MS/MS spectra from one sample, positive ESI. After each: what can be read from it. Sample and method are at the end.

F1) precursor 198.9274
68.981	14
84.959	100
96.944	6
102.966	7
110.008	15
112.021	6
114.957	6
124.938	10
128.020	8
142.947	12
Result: Reads as inorganic or metal-containing ion. Estimated probability 0.80. tR 0.7 min.

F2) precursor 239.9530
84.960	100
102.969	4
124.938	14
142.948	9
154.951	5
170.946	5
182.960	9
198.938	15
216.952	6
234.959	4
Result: Reads as inorganic or metal-containing ion. Estimated probability 0.80. tR 0.7 min.

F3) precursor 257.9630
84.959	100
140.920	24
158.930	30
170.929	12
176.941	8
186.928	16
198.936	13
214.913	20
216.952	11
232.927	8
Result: Reads as inorganic or metal-containing ion. Estimated probability 0.80. tR 0.7 min.

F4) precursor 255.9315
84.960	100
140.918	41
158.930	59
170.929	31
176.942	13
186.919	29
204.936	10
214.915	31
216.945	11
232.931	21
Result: Reads as inorganic or metal-containing ion. Estimated probability 0.80. tR 0.7 min.

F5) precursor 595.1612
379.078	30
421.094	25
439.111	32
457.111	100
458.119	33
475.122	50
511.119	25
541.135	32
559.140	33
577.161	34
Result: Ion formula probably C27H31O15+. This scan alone may not settle the call. Estimated probability 0.86. tR 4.4 min.

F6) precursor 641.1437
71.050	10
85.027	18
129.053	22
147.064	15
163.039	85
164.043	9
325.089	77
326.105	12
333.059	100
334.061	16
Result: Main product ions: 333.059 C16H13O8+, 163.039 C9H7O3+. Ion formula probably C31H29O15+. Estimated probability 0.77. tR 5.8 min.

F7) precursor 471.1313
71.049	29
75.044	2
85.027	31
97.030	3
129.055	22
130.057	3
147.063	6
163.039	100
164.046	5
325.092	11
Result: Reads as metal adduct ion. Estimated probability 0.58. tR 5.9 min.

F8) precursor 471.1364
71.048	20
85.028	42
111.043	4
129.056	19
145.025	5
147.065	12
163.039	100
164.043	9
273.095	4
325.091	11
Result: Reads as metal adduct ion. Estimated probability 0.58. tR 5.9 min.

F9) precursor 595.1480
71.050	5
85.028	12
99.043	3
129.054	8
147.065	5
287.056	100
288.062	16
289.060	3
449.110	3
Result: Fragment formulas: 287.056 C15H11O6+, 129.054 C6H9O3+, 85.028 C4H5O2+, 71.050 C4H7O+. Tentatively Tiliroside, O=C(C=Cc1ccc(O)cc1)OCC1OC(Oc2c(-c3ccc(O)cc3)oc3cc(O)cc(O)c3c2=O)C(O)C(O)C1O or a related isomer (C30H26O13, [M+H]+). Likely class: Flavonoids. Estimated probability 0.66. tR 6.2 min.
Structure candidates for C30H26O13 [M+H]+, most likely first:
  Tiliroside, O=C(C=Cc1ccc(O)cc1)OCC1OC(Oc2c(-c3ccc(O)cc3)oc3cc(O)cc(O)c3c2=O)C(O)C(O)C1O, p=0.38
  none of these, p=0.62

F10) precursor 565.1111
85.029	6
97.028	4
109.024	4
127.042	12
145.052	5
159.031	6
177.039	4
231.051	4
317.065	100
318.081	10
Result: Ion formula probably C25H25O15+. This scan alone may not settle the call. Estimated probability 0.57. tR 7.1 min.

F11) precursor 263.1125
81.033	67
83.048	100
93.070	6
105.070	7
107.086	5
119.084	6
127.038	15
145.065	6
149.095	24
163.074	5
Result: Fragment formulas: 149.095 C10H13O+, 127.038 C6H7O3+, 119.084 C9H11+, 105.070 C8H9+, 83.048 C5H7O+, 81.033 C5H5O+. Ion formula probably C11H19O7+. Estimated probability 0.53. tR 8.5 min.
Structure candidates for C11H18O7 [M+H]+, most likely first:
  CC=C(C)C(=O)OC1C(O)C(O)C(O)C(O)C1O (in silico), p=0.07
  CC=C(C)C(=O)OCC(O)C(O)C(O)C(O)C=O, p=0.04
  CC=C(C)C(=O)OCC1OC(O)C(O)C(O)C1O (in silico), p=0.03
  none of these, p=0.86

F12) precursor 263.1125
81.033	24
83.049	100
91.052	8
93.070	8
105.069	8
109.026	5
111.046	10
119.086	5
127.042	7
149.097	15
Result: Ion formula probably C11H19O7+. Estimated probability 0.53. tR 9.4 min.
Structure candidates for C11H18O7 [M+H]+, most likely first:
  CC=C(C)C(=O)OC1C(O)C(O)C(O)C(O)C1O (in silico), p=0.07
  CC=C(C)C(=O)OCC(O)C(O)C(O)C(O)C=O, p=0.04
  CC=C(C)C(=O)OCC1OC(O)C(O)C(O)C1O (in silico), p=0.03
  none of these, p=0.86

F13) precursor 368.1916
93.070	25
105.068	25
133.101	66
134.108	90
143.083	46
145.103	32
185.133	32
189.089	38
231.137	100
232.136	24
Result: Ion formula probably C16H26N5O5+. The call may need more than this one scan. Estimated probability 0.64. tR 12.6 min.
Structure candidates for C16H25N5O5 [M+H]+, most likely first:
  CC(NC(=O)C1CCCN1C=O)C(=O)NCC(=O)N1CCCC1C(N)=O (in silico), p=0.11
  none of these, p=0.89

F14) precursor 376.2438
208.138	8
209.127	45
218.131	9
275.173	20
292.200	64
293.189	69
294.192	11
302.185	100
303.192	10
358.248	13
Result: Ion formula probably C22H34NO4+. This scan alone may not settle the call. Estimated probability 0.71. tR 12.8 min.

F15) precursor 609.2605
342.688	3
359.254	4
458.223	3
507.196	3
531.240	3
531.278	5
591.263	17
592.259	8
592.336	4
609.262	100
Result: Ion formula probably C32H42NaO10+. This scan alone may not settle the call. Estimated probability 0.67. tR 20.7 min.

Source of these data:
Organism or sample type: Eremophila occidens
Instrument: micrOTOF-Q II
Preparation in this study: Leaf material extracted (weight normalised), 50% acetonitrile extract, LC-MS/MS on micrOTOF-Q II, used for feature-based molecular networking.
Material: leaf extract
Phylogenetic clade: h10
Setting: eremean
Project: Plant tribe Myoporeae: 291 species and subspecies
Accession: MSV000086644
